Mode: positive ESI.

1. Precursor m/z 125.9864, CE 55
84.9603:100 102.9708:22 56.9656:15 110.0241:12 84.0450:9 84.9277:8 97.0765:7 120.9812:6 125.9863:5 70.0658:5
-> Probably not a sample metabolite as such: calcium adduct ion, CaC3H4NO2+. (p = 0.65). RT = 104 s

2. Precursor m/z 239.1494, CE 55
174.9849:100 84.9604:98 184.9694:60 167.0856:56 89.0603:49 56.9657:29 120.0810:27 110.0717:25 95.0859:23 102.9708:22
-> Fragments with one fitting formula: 120.0810 C8H10N+, 110.0717 C5H8N3+, 89.0603 C4H9O2+. Often a marker: 120.0810 (phenylalanine immonium), 110.0717 (histidine immonium), 89.0603 (polyethylene glycol unit); isomers are possible. RT = 100 s

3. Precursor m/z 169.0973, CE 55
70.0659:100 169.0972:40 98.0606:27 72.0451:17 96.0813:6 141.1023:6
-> Likely Cyclo(-Ala-Pro), CC1N=C(O)C2CCCN2C1=O (C8H12N2O2, [M+H]+). Class: Carboxylic acids and derivatives. (p = 0.71). RT = 104 s.
Structure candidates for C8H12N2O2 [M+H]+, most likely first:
  0.71 Cyclo(-Ala-Pro), CC1N=C(O)C2CCCN2C1=O
  0.29 other
Peaks:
  70.0659 C4H8N+ pyrrolinium (proline/pyrrolidine immonium)
  72.0451 C3H6NO+ (C5H7NO lost)
  96.0813 C6H10N+ (C2H3NO2 lost)
  98.0606 C5H8NO+ (C3H5NO lost)
  141.1023 C7H13N2O+ (CO lost)
  169.0972 precursor

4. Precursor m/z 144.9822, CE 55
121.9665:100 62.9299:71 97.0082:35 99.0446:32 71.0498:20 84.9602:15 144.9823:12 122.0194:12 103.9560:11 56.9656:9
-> Likely inorganic or metal-containing ion. (p = 0.80) The spectrum may be mixed. RT = 102 s

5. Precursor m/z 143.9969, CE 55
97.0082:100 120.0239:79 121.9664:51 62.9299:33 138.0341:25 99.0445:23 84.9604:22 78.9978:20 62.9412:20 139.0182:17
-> No confident match or formula. The spectrum may be mixed. RT = 103 s

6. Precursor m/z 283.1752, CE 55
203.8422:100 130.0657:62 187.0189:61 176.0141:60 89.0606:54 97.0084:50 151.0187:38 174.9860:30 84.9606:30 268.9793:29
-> No annotation. RT = 107 s

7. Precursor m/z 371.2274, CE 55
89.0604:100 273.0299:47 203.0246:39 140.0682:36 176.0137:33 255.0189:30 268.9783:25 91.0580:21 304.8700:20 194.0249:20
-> Best structure, with high confidence: Octaethylene glycol, OCCOCCOCCOCCOCCOCCOCCOCCO (C16H34O9, [M+H]+). Some main peaks are unassigned, so the spectrum may be mixed. RT = 99 s

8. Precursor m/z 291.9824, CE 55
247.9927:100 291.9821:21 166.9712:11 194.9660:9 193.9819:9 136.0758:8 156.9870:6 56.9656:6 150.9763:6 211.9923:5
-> Mass differences fit CO2 to 247.9927. RT = 105 s

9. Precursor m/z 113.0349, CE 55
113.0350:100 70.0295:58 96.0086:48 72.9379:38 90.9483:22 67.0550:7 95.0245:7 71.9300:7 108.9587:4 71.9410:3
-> Likely Uracil, O=c1cc[nH]c(=O)[nH]1 (C4H4N2O2, [M+H]+). (p = 0.76). RT = 106 s.
Structure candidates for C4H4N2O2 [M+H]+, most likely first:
  0.76 Uracil, O=c1cc[nH]c(=O)[nH]1
  0.24 other
Peaks:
  70.0295 C3H4NO+ (HNCO lost)
  95.0245 C4H3N2O+ (H2O lost)
  96.0086 C4H2NO2+ (NH3 lost)
  113.0350 precursor

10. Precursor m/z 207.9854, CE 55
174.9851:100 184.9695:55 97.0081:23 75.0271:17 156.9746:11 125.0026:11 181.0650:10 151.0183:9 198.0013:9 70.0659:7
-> Likely inorganic or metal-containing ion. This scan alone may not settle the call. (p = 0.78). RT = 103 s

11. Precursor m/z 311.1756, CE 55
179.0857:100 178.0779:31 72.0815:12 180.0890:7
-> Tentatively NCCCCNC(=O)OCC1c2ccccc2-c2ccccc21 or a related isomer (C19H22N2O2, [M+H]+). Class: Fluorenes. (p = 0.52). RT = 102 s.
Structure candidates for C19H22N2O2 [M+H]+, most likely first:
  0.46 NCCCCNC(=O)OCC1c2ccccc2-c2ccccc21
  0.54 other
Peaks:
  72.0815 C4H10N+
  178.0779 C14H10+•
  179.0857 C14H11+

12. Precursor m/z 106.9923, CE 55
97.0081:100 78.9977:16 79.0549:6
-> Probably not a sample metabolite as such: aluminium adduct ion, AlCH4O4+. (p = 0.80). RT = 102 s

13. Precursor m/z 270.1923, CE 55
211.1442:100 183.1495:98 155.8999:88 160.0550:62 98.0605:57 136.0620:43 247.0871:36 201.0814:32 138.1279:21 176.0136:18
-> Best ion formula, uncertain: C12H24N5O2+. This scan alone may not settle the call. (p = 0.73). RT = 104 s.
Structure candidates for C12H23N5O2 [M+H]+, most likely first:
  0.24 cyclo(L-Leu-Arg), CC(C)CC1NC(=O)C(CCCNC(=N)N)NC1=O
  0.03 CCC(C)C1NC(=O)C(CCCNC(=N)N)NC1=O (in silico)
  0.73 other
Peaks:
  98.0605 C5H8NO+
  136.0620 C5H6N5+
  138.1279 C9H16N+
  183.1495 C10H19N2O+ (C2H5N3O lost)
  211.1442 C11H19N2O2+ (CH5N3 lost)

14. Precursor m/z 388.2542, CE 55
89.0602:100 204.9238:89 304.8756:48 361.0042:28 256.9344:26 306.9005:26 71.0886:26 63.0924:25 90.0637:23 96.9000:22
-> Likely Octaethylene glycol, OCCOCCOCCOCCOCCOCCOCCOCCO (C16H34O9, [M+NH4]+). Some main peaks are unassigned, so the spectrum may be mixed. RT = 104 s

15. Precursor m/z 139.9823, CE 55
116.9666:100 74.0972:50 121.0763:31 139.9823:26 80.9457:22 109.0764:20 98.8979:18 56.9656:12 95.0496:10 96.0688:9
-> No confident match or formula. The spectrum may be mixed. RT = 99 s

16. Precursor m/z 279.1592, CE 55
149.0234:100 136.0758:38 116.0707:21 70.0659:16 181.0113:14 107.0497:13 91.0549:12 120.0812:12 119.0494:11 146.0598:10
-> Fragments with one fitting formula: 149.0234 C8H5O3+, 120.0812 C8H10N+, 116.0707 C5H10NO2+, 107.0497 C7H7O+, 91.0549 C7H7+, 70.0659 C4H8N+. Often a marker: 149.0234 (phthalate), 70.0659 (proline immonium); isomers are possible. RT = 100 s

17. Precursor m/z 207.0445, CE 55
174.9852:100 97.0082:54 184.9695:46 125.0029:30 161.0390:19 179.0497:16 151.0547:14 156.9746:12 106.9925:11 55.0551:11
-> Mass differences fit CO to 179.0497, CH2O2 to 161.0390. RT = 100 s

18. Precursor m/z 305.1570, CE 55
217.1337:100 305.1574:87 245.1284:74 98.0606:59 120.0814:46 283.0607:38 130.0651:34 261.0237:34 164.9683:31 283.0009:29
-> Fragments with one fitting formula: 98.0606 C5H8NO+. RT = 103 s

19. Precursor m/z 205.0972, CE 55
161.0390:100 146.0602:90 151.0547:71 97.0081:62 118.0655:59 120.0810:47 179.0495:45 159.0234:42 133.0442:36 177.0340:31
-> Likely formula C11H12N2O2 ([M+H]+, ion C11H13N2O2+). Some main peaks are unassigned, so the spectrum may be mixed. The spectrum may be mixed. RT = 105 s

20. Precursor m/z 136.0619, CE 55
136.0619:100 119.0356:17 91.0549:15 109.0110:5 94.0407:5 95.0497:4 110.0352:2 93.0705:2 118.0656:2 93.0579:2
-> Ion formula C5H6N5+; adduct and structure open. RT = 106 s

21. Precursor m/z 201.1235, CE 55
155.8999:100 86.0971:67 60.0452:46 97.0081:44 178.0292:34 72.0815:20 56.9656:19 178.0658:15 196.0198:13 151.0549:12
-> Likely formula C9H16N2O3 ([M+H]+, ion C9H17N2O3+). Some main peaks are unassigned, so the spectrum may be mixed. RT = 103 s

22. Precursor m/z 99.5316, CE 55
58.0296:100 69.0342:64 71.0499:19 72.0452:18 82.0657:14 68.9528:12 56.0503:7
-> No confident match or formula. The spectrum may be mixed. RT = 99 s

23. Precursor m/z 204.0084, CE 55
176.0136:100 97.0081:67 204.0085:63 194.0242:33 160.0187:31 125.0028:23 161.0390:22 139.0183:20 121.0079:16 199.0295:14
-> Mass differences fit CO to 176.0136, CO2 to 160.0187. RT = 105 s

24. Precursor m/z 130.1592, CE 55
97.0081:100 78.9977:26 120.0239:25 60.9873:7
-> Best ion formula, uncertain: C8H20N+. Some main peaks are unassigned, so the spectrum may be mixed. The spectrum may be mixed. RT = 102 s

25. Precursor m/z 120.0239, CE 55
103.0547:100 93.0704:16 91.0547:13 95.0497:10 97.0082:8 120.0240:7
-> No annotation. RT = 102 s

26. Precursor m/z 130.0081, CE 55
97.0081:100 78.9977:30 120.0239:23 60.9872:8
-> Probably not a sample metabolite as such: aluminium adduct ion, AlC3H5NO3+. (p = 0.52). RT = 104 s

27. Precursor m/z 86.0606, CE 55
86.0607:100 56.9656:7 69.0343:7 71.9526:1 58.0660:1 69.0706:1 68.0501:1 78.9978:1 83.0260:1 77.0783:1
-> Likely formula C4H7NO ([M+H]+, ion C4H8NO+). RT = 107 s

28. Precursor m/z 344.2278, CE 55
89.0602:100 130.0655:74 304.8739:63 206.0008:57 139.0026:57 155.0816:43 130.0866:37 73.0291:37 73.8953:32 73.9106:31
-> Best ion formula, uncertain: C14H34NO8+. Some main peaks are unassigned, so the spectrum may be mixed. RT = 107 s

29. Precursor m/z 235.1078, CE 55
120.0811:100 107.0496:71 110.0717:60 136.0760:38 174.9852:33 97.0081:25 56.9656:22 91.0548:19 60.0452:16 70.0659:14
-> Tentatively cyclo(L-Tyr-Ala), CC1NC(=O)C(Cc2ccc(O)cc2)NC1=O or a related isomer (C12H14N2O3, [M+H]+). Class: Carboxylic acids and derivatives. (p = 0.51). RT = 99 s.
Structure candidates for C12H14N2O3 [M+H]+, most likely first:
  0.51 cyclo(L-Tyr-Ala), CC1NC(=O)C(Cc2ccc(O)cc2)NC1=O
  0.49 other
Peaks:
  60.0452 C2H6NO+
  70.0659 C4H8N+
  91.0548 C7H7+
  107.0496 C7H7O+
  120.0811 C8H10N+
  136.0760 C8H10NO+ (C4H5NO2 lost)

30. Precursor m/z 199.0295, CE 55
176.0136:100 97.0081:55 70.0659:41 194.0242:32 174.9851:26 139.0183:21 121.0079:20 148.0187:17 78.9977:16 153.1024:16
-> No confident match or formula. RT = 102 s

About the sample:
Sample origin: Bacteroides thetaiotaomicron
Mass spectrometer: Thermo Q-Exactive HF
Preparation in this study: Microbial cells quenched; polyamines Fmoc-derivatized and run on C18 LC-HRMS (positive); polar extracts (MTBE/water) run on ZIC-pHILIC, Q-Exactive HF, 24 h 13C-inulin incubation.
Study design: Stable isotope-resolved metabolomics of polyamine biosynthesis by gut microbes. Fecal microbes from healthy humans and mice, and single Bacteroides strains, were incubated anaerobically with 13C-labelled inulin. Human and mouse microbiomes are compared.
Material: microbial cells
Strain: ATCC 29148
Treatment: 13C-labelled inulin tracer
Time: 24 h
Method: Fmoc-derivatization-LC-HRMS
Dataset: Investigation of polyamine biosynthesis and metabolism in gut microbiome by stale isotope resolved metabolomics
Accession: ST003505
